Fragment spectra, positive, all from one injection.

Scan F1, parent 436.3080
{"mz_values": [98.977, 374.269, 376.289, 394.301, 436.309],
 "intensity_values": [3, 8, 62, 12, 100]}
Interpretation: Losses from the precursor: C2H2O to 394.301, C2H4O2 to 376.289. tR 276 s.

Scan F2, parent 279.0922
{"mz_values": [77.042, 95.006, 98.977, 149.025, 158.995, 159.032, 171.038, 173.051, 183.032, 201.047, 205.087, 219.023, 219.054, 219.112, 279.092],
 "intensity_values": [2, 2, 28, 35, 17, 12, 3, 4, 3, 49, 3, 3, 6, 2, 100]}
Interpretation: Triphenylphosphine oxide, O=P(c1ccccc1)(c1ccccc1)c1ccccc1 or a close isomer (C18H15OP, [M+H]+). tR 311 s.

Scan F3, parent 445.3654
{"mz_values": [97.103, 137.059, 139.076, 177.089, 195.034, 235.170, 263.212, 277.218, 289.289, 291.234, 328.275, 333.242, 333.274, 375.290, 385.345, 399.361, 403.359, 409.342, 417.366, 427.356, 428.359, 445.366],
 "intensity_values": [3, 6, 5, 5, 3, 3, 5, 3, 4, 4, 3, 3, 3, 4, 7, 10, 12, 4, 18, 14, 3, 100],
 "ion": ["", "C8H9O2+", "C8H11O2+", "", "", "C15H23O2+", "", "C18H29O2+", "C21H37+", "C19H31O2+", "C23H36O+•", "C21H33O3+", "", "C24H39O3+", "C27H45O+", "C28H47O+", "C27H47O2+", "", "", "C29H47O2+", "", "C29H49O3+ precursor"]}
Interpretation: Tentative composition C29H49O3+. tR 303 s.

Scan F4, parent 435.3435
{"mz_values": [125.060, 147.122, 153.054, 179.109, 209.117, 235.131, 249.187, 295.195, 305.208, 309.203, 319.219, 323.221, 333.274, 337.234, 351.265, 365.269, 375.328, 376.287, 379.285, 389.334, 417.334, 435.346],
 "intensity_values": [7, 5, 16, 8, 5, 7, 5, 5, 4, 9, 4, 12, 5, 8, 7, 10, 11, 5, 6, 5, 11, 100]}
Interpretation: Tentative composition C27H47O4+. tR 276 s.

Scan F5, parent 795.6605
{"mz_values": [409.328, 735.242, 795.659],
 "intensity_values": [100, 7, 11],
 "ion": ["C23H46NaO4+", "", ""]}
Interpretation: Tentative composition C46H92NaO8+. tR 287 s.

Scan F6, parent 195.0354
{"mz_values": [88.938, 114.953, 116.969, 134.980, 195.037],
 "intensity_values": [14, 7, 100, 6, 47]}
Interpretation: Reads as inorganic or metal-containing ion. tR 306 s.

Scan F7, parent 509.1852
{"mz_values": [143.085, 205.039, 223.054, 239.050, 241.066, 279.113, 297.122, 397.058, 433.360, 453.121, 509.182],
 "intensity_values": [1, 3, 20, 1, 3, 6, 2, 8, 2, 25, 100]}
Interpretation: Reads as metal adduct ion. tR 290 s.

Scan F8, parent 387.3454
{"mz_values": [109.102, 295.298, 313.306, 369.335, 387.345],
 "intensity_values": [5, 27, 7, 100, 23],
 "ion": ["C8H13+", "C20H39O+", "", "C23H45O3+", "C23H47O4+ precursor"]}
Interpretation: Probably MG 20:0, C23H46O4, as [M+H]+. tR 285 s.

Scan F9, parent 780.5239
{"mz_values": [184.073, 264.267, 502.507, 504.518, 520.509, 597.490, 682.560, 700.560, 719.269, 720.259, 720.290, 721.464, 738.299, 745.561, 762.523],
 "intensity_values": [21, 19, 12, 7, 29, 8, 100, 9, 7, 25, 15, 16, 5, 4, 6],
 "ion": ["C9H12O4+•", "", "", "C34H66NO+", "C34H66NO2+", "", "C40H76NO7+", "", "", "", "", "", "", "", "C40H76NO10S+"]}
Interpretation: Ion C40H78NO11S+, likely [M+H]+ of C40H77NO11S; structure open. Class: Sphingolipids. tR 303 s.
Candidates for C40H77NO11S [M+H]+, with the chance of each: CCCCCCCCCCCCCC=CC(O)C(COC1OC(CO)C(O)C(O)C1OS(=O)(=O)O)NC(=O)CCCCCCCCCCCCCCC 0.10 | CCCCCCCCCCCCCC=CC(O)C(COC1OC(CO)C(OS(=O)(=O)O)C(O)C1O)NC(=O)CCCCCCCCCCCCCCC 0.09 | CCCCCCCCCCCCCC=CC(O)C(COC1OC(COS(=O)(=O)O)C(O)C(O)C1O)NC(=O)CCCCCCCCCCCCCCC 0.03 | other 0.78

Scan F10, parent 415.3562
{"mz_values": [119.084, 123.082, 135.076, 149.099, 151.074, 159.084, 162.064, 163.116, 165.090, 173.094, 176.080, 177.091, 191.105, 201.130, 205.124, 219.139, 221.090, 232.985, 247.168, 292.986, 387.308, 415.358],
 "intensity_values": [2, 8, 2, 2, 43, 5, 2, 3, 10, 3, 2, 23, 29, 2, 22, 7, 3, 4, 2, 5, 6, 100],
 "ion": ["", "C8H11O+", "", "", "C9H11O2+", "", "", "", "", "", "", "C11H13O2+", "", "", "C13H17O2+", "C14H19O2+", "", "", "C16H23O2+", "", "", "C28H47O2+ precursor"]}
Interpretation: Tentative composition C28H47O2+. A better scan would help confirm this. tR 308 s.
Candidates for C28H46O2 [M+H]+, with the chance of each: CC(C)=CCCC(C)CCCC(C)CCCC1(C)CCc2c(C)c(O)cc(C)c2O1 0.11 | CC(C)=CCCC(C)CCCC(C)CCCC1(C)CCc2cc(O)c(C)c(C)c2O1 0.10 | CC(=CCCC(C)CCCC1(C)CCc2c(C)c(O)cc(C)c2O1)CCCC(C)C 0.10 | CC(=CCCC(C)CCCC1(C)CCc2cc(O)c(C)c(C)c2O1)CCCC(C)C 0.08 | CC(=CCCC1(C)CCc2cc(O)c(C)c(C)c2O1)CCCC(C)CCCC(C)C 0.07 | other 0.54

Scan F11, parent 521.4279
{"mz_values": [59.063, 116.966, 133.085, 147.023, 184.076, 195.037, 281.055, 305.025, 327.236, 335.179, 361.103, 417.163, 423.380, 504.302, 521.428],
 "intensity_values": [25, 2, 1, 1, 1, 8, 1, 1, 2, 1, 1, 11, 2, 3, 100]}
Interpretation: Tentative composition C31H57N2O4+. This ion alone may not settle the call. tR 300 s.

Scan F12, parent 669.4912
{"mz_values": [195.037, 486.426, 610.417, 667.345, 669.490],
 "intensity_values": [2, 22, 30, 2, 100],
 "ion": ["", "", "C32H62NNaO6P+", "", "C35H71N2NaO6P+ precursor"]}
Interpretation: Ion C35H71N2NaO6P+, likely [M+Na]+ of C35H71N2O6P; structure open. Class: Sphingolipids. tR 268 s.

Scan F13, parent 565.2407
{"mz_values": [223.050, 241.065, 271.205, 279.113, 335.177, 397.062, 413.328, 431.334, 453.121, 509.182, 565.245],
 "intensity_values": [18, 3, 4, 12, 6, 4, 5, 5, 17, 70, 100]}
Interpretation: Tentative composition C29H43O7P2+. tR 290 s.

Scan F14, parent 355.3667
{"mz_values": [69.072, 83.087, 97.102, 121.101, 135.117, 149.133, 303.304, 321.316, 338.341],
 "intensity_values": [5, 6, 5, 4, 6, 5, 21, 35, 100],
 "ion": ["", "", "C7H13+", "C9H13+", "C10H15+", "C11H17+", "", "", "C22H44NO+"]}
Interpretation: Tentative composition C22H47N2O+. tR 275 s.

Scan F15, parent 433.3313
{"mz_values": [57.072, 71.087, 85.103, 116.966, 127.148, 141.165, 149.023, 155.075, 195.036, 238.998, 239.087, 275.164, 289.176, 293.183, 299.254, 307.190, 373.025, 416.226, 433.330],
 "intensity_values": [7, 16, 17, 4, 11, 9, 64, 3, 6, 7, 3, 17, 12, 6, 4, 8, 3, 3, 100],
 "ion": ["", "", "", "", "C9H19+", "C10H21+", "C8H5O3+", "", "", "", "", "C17H23O3+", "", "", "", "C18H27O4+", "", "", "C27H45O4+ precursor"]}
Interpretation: Ion C27H45O4+, likely [M+H]+ of C27H44O4; structure open. A better scan would help confirm this. tR 312 s.

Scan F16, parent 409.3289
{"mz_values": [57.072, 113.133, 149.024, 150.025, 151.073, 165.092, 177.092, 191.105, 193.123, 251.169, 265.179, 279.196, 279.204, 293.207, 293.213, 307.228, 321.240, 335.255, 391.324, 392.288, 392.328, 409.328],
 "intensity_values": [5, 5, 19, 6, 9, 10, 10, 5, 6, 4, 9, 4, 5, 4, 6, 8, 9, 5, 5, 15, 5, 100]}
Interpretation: Fragments with one fitting formula: 113.133 C8H17+. tR 307 s.

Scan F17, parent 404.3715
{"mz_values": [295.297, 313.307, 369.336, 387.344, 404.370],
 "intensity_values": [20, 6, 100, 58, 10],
 "ion": ["", "", "C23H45O3+", "", "C23H50NO4+ precursor"]}
Interpretation: A weak lead: MG 20:0, C23H46O4, [M+NH4]+. This ion alone may not settle the call. tR 285 s.

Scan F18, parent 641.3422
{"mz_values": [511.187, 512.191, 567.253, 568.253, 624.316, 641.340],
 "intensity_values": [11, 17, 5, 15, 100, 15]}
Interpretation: Candidate ion formulas, none certain: C35H49N2O9+, score 0.09. tR 288 s.

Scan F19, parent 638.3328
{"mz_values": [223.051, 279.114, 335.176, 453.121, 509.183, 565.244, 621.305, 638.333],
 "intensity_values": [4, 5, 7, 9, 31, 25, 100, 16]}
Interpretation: Tentative composition C33H54NO7P2+. tR 297 s.

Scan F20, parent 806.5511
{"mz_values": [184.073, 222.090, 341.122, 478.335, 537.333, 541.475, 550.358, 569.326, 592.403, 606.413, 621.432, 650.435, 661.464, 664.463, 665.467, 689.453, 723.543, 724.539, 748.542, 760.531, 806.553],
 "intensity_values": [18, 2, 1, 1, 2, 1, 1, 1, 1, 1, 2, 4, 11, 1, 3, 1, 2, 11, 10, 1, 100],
 "ion": ["C5H15NO4P+", "C8H17NO4P+", "C16H21O8+", "", "", "C33H66O3P+", "", "", "", "C31H61NO8P+", "", "", "", "", "", "C40H66O7P+", "", "", "", "", "C42H81NO11P+ precursor"]}
Interpretation: Tentative composition C42H81NO11P+. tR 321 s.

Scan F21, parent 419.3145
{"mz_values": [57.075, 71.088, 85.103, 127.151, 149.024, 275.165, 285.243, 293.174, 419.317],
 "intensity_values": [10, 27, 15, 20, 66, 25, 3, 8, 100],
 "ion": ["", "", "", "", "C8H5O3+", "C17H23O3+", "C17H33O3+", "C17H25O4+", "C26H43O4+ precursor"]}
Interpretation: Ion C26H43O4+, likely [M+H]+ of C26H42O4; structure open. Class: Benzene and substituted derivatives. A better scan would help confirm this. tR 288 s.
Candidates for C26H42O4 [M+H]+, with the chance of each: Diisononyl phthalate, CC(C)CCCCCCOC(=O)c1ccccc1C(=O)OCCCCCCC(C)C 0.10 | Bis(3,5,5-trimethylhexyl) phthalate, CC(CCOC(=O)c1ccccc1C(=O)OCCC(C)CC(C)(C)C)CC(C)(C)C 0.10 | Dinonyl phthalate, CCCCCCCCCOC(=O)c1ccccc1C(=O)OCCCCCCCCC 0.06 | other 0.74

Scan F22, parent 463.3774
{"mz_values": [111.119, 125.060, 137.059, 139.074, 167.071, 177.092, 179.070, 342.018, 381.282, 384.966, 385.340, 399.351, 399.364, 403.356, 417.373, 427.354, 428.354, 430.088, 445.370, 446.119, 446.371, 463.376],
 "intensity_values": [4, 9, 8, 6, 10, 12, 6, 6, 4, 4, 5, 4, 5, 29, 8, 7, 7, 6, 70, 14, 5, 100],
 "ion": ["", "C7H9O2+", "C8H9O2+", "", "C9H11O3+", "C11H13O2+", "C10H11O3+", "", "", "", "", "", "C28H47O+", "C27H47O2+", "C28H49O2+", "", "", "", "C29H49O3+", "", "", "C29H51O4+ precursor"]}
Interpretation: Ion C29H51O4+, likely [M+H]+ of C29H50O4; structure open. tR 304 s.
Candidates for C29H50O4 [M+H]+, with the chance of each: Alpha-Tocospiro A, CC(=O)C1(O)C(C)=C(C)C(=O)C12CCC(C)(CCCC(C)CCCC(C)CCCC(C)C)O2 0.38 | CC(=O)C12OC(C)(CCCC(C)CCCC(C)CCCC(C)C)CCC1(O)C(=O)C(C)=C2C 0.11 | other 0.51

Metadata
Organism or sample type: Homo sapiens
Clinical group: healthy control
Method: positive mode QTOF
Material: fasted plasma
Dataset: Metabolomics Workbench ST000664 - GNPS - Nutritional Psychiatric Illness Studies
